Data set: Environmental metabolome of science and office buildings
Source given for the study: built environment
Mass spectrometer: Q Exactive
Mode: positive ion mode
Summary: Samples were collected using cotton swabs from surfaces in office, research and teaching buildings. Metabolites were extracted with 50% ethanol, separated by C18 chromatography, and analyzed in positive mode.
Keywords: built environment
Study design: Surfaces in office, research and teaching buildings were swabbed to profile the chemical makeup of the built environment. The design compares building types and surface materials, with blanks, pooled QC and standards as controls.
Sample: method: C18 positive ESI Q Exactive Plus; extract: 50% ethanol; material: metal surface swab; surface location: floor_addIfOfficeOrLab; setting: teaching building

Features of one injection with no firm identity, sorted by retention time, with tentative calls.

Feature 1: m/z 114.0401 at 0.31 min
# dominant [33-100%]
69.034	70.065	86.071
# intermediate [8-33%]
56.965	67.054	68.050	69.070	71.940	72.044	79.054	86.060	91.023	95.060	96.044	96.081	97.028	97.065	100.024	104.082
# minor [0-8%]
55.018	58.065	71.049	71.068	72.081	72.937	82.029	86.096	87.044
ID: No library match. No confident formula.

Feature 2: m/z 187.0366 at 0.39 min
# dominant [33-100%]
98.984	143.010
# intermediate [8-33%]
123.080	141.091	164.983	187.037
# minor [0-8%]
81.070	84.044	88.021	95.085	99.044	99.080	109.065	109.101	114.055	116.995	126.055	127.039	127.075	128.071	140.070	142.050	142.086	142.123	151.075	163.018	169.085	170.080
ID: Best ion formula, uncertain: C9H8NaO3+. This ion alone may not settle the call.
Assigned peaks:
  99.044 C5H7O2+ loss of C4HNaO
  143.010 C7H4NaO2+ loss of C2H4O
  187.037 precursor

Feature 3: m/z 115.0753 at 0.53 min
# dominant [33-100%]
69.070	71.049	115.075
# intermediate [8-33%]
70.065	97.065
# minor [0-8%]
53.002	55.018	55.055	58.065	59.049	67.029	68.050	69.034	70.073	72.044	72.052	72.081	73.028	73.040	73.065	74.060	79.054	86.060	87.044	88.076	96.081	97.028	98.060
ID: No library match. No confident formula. Neutral losses: H2O to 97.065, 2 H2O to 79.054, C2H2O to 73.065, CH2O2 to 69.070. By mass alone: 97.065 C6H9O+, 87.044 C4H7O2+, 73.065 C4H9O+, 71.049 C4H7O+, 70.065 C4H8N+, 69.070 C5H9+, 69.034 C4H5O+, 59.049 C3H7O+, 55.055 C4H7+, 55.018 C3H3O+. Commonly read as 70.065 (proline immonium), though other structures fit.

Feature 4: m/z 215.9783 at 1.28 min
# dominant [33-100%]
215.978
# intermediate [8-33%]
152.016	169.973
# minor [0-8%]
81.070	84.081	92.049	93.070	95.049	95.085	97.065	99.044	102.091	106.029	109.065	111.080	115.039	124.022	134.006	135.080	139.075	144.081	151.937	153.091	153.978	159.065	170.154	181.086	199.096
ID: [M+H]+ of C7H5NO3S2; probably 2-Benzothiazolesulfonic acid, O=S(=O)(O)c1nc2ccccc2s1 or a near isomer.
Chance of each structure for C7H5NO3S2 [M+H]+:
  2-Benzothiazolesulfonic acid, O=S(=O)(O)c1nc2ccccc2s1, p=47%
  other, p=53%
Assigned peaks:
  92.049 C6H6N+
  106.029 C6H4NO+
  124.022 C6H6NS+ loss of CO3S
  134.006 C7H4NS+ loss of H2O3S
  152.016 C7H6NOS+ loss of O2S
  153.978 C6H4NS2+ loss of CH2O3
  169.973 C6H4NOS2+ loss of CH2O2
  215.978 precursor

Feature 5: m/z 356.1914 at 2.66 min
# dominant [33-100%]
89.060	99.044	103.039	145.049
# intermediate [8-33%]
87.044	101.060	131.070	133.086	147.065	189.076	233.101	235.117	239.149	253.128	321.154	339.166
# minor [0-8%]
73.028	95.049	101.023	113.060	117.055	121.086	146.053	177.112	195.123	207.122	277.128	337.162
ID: Best ion formula, uncertain: C14H30NO9+.
Assigned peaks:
  73.028 C3H5O2+
  87.044 C4H7O2+
  89.060 C4H9O2+
  99.044 C5H7O2+
  101.060 C5H9O2+
  103.039 C4H7O3+
  113.060 C6H9O2+
  117.055 C5H9O3+
  121.086 C5H13O3+
  131.070 C6H11O3+
  133.086 C6H13O3+
  145.049 C6H9O4+
  147.065 C6H11O4+
  177.112 C8H17O4+
  189.076 C8H13O5+
  195.123 C8H19O5+
  207.122 C9H19O5+
  235.117 C10H19O6+
  239.149 C10H23O6+
  253.128 C10H21O7+
  321.154 C14H25O8+ loss of H2O + NH3
  339.166 C14H27O9+ loss of NH3

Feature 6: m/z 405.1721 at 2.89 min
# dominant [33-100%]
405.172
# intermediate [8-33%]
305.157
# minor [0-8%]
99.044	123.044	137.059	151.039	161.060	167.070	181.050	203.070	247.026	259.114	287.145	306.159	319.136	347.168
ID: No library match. No confident formula. By mass alone: 123.044 C7H7O2+, 99.044 C5H7O2+.

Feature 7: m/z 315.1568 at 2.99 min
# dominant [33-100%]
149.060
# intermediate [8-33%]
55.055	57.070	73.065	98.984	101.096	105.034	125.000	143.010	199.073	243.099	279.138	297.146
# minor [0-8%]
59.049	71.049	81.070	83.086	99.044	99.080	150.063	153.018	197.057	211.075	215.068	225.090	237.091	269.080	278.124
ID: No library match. Formula candidates: C12H28O7P+ (85% of fragment height); C17H24NaO4+ (89% of fragment height). Top candidate: [M+H]+ of C12H27O7P. Assuming C12H28O7P+: assigned ions: 297.146 C12H26O6P+, 243.099 C8H20O6P+, 199.073 C6H16O5P+, 197.057 C6H14O5P+, 149.060 C9H9O2+, 143.010 C2H8O5P+, 125.000 C2H6O4P+, 105.034 C7H5O+, 101.096 C6H13O+, 98.984 H4O4P+, 83.086 C6H11+, 73.065 C4H9O+, 71.049 C4H7O+, 57.070 C4H9+, 55.055 C4H7+. Neutral losses: H2O to 297.146.

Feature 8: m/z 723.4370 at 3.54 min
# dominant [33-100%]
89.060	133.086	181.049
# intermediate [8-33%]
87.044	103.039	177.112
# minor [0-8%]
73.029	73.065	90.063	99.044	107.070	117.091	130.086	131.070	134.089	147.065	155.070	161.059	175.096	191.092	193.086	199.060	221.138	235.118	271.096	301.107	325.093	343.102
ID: Likely HO-PEG16-OH, OCCOCCOCCOCCOCCOCCOCCOCCOCCOCCOCCOCCOCCOCCOCCOCCO (C32H66O17, [M+H]+).
Chance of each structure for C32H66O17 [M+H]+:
  HO-PEG16-OH, OCCOCCOCCOCCOCCOCCOCCOCCOCCOCCOCCOCCOCCOCCOCCOCCO, p=90%
  other, p=10%
Assigned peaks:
  87.044 C4H7O2+
  89.060 C4H9O2+
  103.039 C4H7O3+
  107.070 C4H11O3+
  131.070 C6H11O3+
  133.086 C6H13O3+
  161.059 C10H9O2+
  177.112 C8H17O4+
  181.049 C9H9O4+
  193.086 C11H13O3+
  199.060 C9H11O5+

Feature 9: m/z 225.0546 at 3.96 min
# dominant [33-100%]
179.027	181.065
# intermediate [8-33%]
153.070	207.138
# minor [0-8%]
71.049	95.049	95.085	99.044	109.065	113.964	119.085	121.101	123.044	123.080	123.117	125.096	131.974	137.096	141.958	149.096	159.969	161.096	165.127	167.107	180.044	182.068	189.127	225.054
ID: Best ion formula, uncertain: C14H9O3+.
Chance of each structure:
  Diphenic acid, O=C(O)c1ccccc1-c1ccccc1C(=O)O as [M+H-H2O]+, p=30%
  1-oxofluorene-2-carboxylic acid, O=C(O)C1=CC=C2C(=Cc3ccccc32)C1=O as [M+H]+, p=8%
  4-oxofluorene-9-carboxylic acid, O=C(O)C1=c2ccccc2=C2C(=O)C=CC=C12 as [M+H]+, p=5%
  other, p=57%
Assigned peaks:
  153.070 C12H9+ loss of C2O3
  181.065 C13H9O+ loss of CO2
  225.054 precursor

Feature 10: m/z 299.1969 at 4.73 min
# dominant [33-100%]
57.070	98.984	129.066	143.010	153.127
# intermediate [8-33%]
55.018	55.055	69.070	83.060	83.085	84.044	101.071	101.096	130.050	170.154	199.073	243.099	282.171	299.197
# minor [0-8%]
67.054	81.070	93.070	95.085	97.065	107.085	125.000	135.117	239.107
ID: C15H27N2O4+; most likely C15H26N2O4 as [M+H]+. No structure assigned.
Assigned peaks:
  55.018 C3H3O+
  55.055 C4H7+
  57.070 C4H9+
  67.054 C5H7+
  69.070 C5H9+
  81.070 C6H9+
  83.060 C4H7N2+
  83.085 C6H11+
  84.044 C4H6NO+
  93.070 C7H9+
  95.085 C7H11+
  97.065 C6H9O+
  101.071 C4H9N2O+
  101.096 C6H13O+
  107.085 C8H11+
  129.066 C5H9N2O2+
  130.050 C5H8NO3+
  135.117 C10H15+
  153.127 C10H17O+
  170.154 C10H20NO+
  282.171 C15H24NO4+ loss of NH3
  299.197 precursor

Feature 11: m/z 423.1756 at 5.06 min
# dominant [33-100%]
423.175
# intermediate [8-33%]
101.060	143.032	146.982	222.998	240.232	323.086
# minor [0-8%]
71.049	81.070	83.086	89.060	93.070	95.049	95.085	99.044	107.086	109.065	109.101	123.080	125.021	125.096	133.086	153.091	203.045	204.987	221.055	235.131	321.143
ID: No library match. No confident formula. By mass alone: 153.091 C9H13O2+, 133.086 C6H13O3+, 125.096 C8H13O+, 123.080 C8H11O+, 109.101 C8H13+, 109.065 C7H9O+, 107.086 C8H11+, 101.060 C5H9O2+, 99.044 C5H7O2+, 95.085 C7H11+, 95.049 C6H7O+, 93.070 C7H9+, 89.060 C4H9O2+, 83.086 C6H11+, 81.070 C6H9+, 71.049 C4H7O+. Commonly read as 89.060 (polyethylene glycol unit), though other structures fit.

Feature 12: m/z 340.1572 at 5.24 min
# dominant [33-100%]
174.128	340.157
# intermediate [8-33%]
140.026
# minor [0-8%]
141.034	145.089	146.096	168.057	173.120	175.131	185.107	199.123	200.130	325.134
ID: C20H23ClN3+; most likely C20H23ClN3 as [M]+. No structure assigned.
Chance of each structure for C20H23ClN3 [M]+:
  CC[N+]1=C(C=NN(C)c2ccc(Cl)cc2)C(C)(C)c2ccccc21, p=32%
  other, p=68%
Assigned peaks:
  140.026 C7H7ClN+
  146.096 C10H12N+
  168.057 C9H11ClN+
  174.128 C12H16N+
  199.123 C13H15N2+
  340.157 precursor

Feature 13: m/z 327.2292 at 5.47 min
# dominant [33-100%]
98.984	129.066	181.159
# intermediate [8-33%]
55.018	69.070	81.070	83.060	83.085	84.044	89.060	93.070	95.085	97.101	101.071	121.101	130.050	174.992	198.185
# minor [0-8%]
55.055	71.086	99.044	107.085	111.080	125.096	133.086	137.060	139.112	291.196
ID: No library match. No confident formula. By mass alone: 139.112 C9H15O+, 133.086 C6H13O3+, 130.050 C5H8NO3+, 129.066 C5H9N2O2+, 125.096 C8H13O+, 121.101 C9H13+, 111.080 C7H11O+, 107.085 C8H11+, 101.071 C4H9N2O+, 99.044 C5H7O2+, 97.101 C7H13+, 95.085 C7H11+, 93.070 C7H9+, 89.060 C4H9O2+, 84.044 C4H6NO+, 83.085 C6H11+, 83.060 C4H7N2+, 81.070 C6H9+, 69.070 C5H9+, 55.055 C4H7+, 55.018 C3H3O+. Commonly read as 84.044 (glutamate or glutamine fragment), though other structures fit.

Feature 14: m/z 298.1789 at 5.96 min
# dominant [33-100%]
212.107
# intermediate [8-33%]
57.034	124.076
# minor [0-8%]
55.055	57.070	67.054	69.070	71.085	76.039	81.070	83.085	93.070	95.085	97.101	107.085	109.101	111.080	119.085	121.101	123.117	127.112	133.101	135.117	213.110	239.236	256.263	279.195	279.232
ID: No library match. Formula candidates: C19H24NO2+ (87% of fragment height). By mass alone: 124.076 C7H10NO+, 95.085 C7H11+, 81.070 C6H9+, 57.070 C4H9+, 57.034 C3H5O+.

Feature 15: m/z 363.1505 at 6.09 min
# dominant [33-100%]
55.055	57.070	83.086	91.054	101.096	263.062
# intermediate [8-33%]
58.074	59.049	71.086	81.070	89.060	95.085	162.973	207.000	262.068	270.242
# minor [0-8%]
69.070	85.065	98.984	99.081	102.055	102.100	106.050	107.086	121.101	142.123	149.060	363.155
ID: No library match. Formula candidates: C23H24O2P+ (78% of fragment height). By mass alone: 121.101 C9H13+, 107.086 C8H11+, 101.096 C6H13O+, 99.081 C6H11O+, 95.085 C7H11+, 91.054 C7H7+, 89.060 C4H9O2+, 85.065 C5H9O+, 83.086 C6H11+, 81.070 C6H9+, 71.086 C5H11+, 69.070 C5H9+, 59.049 C3H7O+, 57.070 C4H9+, 55.055 C4H7+. Commonly read as 91.054 (benzyl or tropylium), though other structures fit.

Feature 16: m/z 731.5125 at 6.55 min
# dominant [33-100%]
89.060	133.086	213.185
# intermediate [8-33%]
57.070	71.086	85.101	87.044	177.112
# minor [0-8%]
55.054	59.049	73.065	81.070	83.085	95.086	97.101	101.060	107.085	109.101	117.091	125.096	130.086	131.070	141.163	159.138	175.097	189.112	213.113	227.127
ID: Best ion formula, uncertain: C36H75O14+. This ion alone may not settle the call.
Assigned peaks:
  57.070 C4H9+
  59.049 C3H7O+
  71.086 C5H11+
  73.065 C4H9O+
  83.085 C6H11+
  85.101 C6H13+
  87.044 C4H7O2+
  89.060 C4H9O2+
  117.091 C6H13O2+
  125.096 C8H13O+
  133.086 C6H13O3+
  177.112 C8H17O4+
  189.112 C9H17O4+
  213.185 C13H25O2+
  227.127 C12H19O4+

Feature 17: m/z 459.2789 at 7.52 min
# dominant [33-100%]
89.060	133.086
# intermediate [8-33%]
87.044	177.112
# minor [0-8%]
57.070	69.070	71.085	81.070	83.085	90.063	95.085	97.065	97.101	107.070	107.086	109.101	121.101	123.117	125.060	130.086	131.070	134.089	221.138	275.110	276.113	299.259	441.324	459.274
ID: Likely decaethylene glycol, OCCOCCOCCOCCOCCOCCOCCOCCOCCOCCO (C20H42O11, [M+H]+). Class: Organooxygen compounds.
Chance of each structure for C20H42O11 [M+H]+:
  decaethylene glycol, OCCOCCOCCOCCOCCOCCOCCOCCOCCOCCO, p=88%
  other, p=12%
Assigned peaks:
  87.044 C4H7O2+
  89.060 C4H9O2+
  133.086 C6H13O3+
  177.112 C8H17O4+

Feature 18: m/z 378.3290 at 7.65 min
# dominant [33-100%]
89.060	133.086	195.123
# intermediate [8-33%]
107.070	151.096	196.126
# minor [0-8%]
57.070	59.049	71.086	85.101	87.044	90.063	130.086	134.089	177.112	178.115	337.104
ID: C21H45O5+; most likely C21H44O5 as [M+H]+. No structure assigned. Class: Organooxygen compounds. The selected precursor is its M+1 isotope peak.

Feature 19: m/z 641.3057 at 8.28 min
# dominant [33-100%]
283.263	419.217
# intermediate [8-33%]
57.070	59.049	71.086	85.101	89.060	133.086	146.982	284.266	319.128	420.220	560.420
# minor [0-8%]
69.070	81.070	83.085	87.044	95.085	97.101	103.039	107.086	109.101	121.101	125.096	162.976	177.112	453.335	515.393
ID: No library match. No confident formula. By mass alone: 133.086 C6H13O3+, 109.101 C8H13+, 103.039 C4H7O3+, 95.085 C7H11+, 89.060 C4H9O2+, 87.044 C4H7O2+, 85.101 C6H13+, 83.085 C6H11+, 81.070 C6H9+, 71.086 C5H11+, 59.049 C3H7O+, 57.070 C4H9+. Commonly read as 89.060 (polyethylene glycol unit), though other structures fit.
